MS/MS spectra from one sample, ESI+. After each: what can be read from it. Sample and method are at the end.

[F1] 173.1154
strong (>30%): 93.0700 [C7H9+] 95.0852 [C7H11+] 96.0860 109.0996 [C8H13+] 113.0969 [C7H13O+] 137.0948 [C9H13O+] 155.1071 [C9H15O2+]
medium (5-30%): 89.0226 [C3H5O3+] 90.0258 91.0547 [C7H7+] 94.0771 98.0007 109.0666 [C7H9O+] 110.1048 113.0603 [C6H9O2+] 119.0853 [C9H11+] 125.0934 135.0811 138.1025 146.0943 149.1308 156.9746 157.0720 161.0958 173.1185 [C9H17O3+ precursor]
Assignment: Ion formula probably C9H17O3+. Retention time: 3.6 min.

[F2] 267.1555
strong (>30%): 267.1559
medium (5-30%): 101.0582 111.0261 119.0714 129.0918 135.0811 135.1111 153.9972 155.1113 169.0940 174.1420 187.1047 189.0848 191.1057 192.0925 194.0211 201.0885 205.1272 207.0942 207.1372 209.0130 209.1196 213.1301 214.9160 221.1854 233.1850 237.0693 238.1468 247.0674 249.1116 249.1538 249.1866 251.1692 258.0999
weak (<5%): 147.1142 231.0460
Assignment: Ion formula probably C15H23O4+. A better scan would help confirm this. Retention time: 3.6 min.

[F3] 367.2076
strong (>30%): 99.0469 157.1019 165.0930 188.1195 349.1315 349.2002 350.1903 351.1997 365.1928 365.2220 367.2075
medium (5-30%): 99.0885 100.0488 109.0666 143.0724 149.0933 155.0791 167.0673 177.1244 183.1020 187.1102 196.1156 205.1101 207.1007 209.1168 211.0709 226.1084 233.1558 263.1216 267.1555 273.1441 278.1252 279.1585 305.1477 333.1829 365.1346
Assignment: Mass differences fit H2O to 349.2002. Small ions: 109.0666 C7H9O+. Retention time: 3.7 min.

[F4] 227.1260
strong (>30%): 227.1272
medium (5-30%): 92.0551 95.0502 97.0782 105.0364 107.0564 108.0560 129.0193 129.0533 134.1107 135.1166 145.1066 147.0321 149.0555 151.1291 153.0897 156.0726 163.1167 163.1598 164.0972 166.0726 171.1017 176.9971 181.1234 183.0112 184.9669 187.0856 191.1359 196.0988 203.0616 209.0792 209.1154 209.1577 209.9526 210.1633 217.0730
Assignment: Ion formula probably C12H19O4+. A better scan would help confirm this. Retention time: 3.7 min.

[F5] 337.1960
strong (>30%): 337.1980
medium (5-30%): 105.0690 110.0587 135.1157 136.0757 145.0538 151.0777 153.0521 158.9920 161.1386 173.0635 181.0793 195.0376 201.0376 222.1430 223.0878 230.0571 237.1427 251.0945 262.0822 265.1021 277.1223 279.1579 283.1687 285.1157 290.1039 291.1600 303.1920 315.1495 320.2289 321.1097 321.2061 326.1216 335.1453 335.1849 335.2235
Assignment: Ion formula probably C17H30NaO5+. Another ion of the same compound would help confirm this. Retention time: 3.7 min.

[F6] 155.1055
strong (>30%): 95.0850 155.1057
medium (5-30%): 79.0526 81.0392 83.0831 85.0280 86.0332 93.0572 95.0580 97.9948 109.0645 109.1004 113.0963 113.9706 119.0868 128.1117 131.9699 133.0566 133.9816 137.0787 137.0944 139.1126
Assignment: The ion is C9H15O2+. Retention time: 3.8 min.

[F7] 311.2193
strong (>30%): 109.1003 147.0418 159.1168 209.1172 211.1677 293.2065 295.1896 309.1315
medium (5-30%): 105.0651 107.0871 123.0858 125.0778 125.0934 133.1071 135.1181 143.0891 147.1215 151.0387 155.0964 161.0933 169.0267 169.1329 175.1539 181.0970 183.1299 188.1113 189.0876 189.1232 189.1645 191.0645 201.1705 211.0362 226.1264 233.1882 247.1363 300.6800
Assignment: Ion formula probably C18H31O4+. A better scan would help confirm this. Retention time: 3.8 min.

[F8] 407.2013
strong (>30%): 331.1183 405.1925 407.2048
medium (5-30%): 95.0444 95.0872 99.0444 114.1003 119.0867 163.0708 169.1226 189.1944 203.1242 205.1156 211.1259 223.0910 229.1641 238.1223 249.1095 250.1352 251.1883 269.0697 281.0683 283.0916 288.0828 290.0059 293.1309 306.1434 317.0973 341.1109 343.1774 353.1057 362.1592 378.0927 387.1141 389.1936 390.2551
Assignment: Mass differences fit H2O to 389.1936. Small ions: 95.0872 C7H11+. Retention time: 3.8 min.

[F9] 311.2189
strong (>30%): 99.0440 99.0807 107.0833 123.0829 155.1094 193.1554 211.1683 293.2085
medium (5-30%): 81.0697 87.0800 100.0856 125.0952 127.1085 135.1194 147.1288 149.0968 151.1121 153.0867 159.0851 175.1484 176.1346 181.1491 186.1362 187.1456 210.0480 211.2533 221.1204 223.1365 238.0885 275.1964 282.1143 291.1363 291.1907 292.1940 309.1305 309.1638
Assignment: Ion formula probably C18H31O4+. A better scan would help confirm this. Much of the strong signal is not assigned to this ion. Retention time: 3.8 min.

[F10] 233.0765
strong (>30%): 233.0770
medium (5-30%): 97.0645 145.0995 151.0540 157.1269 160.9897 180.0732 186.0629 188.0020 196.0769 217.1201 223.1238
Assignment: Ion formula probably C11H14NaO4+. Another ion of the same compound would help confirm this. Retention time: 3.8 min.

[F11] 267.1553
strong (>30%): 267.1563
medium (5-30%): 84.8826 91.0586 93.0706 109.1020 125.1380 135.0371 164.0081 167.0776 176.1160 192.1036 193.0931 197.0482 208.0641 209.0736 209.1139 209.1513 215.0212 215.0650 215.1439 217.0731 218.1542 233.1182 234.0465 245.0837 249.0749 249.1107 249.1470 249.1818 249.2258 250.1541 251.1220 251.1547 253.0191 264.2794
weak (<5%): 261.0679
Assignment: Ion formula probably C15H23O4+. A better scan would help confirm this. Retention time: 3.8 min.

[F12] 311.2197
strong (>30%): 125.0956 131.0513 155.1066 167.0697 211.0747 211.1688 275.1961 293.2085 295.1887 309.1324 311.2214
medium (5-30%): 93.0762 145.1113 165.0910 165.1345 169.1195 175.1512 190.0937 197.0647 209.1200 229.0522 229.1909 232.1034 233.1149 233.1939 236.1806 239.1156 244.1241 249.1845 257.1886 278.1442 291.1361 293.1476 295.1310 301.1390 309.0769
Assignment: Ion formula probably C18H31O4+. A better scan would help confirm this. Much of the strong signal is not assigned to this ion. Retention time: 3.8 min.

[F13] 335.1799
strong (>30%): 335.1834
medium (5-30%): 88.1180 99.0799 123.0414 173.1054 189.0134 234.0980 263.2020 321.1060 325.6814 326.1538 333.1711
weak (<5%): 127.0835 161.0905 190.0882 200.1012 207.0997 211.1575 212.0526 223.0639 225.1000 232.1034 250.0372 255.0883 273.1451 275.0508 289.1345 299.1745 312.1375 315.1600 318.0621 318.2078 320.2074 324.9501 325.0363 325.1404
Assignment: Ion formula probably C17H28NaO5+. Another ion of the same compound would help confirm this. Retention time: 3.8 min.

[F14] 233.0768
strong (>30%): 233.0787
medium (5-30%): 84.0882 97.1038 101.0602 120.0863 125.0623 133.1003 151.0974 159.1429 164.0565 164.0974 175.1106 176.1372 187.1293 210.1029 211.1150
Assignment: Ion formula probably C11H14NaO4+. Another ion of the same compound would help confirm this. Retention time: 3.8 min.

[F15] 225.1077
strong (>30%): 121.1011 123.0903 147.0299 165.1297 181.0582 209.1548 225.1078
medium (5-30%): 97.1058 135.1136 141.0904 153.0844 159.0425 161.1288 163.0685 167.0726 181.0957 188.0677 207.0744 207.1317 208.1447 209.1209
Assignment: The ion is C10H18NaO4+. Another ion of the same compound would help confirm this. Much of the strong signal is not assigned to this ion. Retention time: 3.9 min.

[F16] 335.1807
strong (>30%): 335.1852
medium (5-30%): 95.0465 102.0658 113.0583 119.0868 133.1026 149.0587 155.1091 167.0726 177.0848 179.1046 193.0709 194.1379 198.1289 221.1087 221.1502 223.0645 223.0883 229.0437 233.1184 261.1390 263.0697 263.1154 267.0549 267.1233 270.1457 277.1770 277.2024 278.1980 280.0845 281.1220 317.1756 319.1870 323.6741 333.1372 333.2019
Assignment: Ion formula probably C17H28NaO5+. Another ion of the same compound would help confirm this. Retention time: 3.9 min.

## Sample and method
Mass spectrometer: maXis
Study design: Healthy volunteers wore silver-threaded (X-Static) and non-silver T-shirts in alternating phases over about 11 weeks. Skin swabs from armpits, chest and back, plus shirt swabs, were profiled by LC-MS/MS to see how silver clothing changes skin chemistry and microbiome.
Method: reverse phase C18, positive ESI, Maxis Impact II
Run type: blank
Dataset: Lululemon clothes study
Tags: clothes, beauty
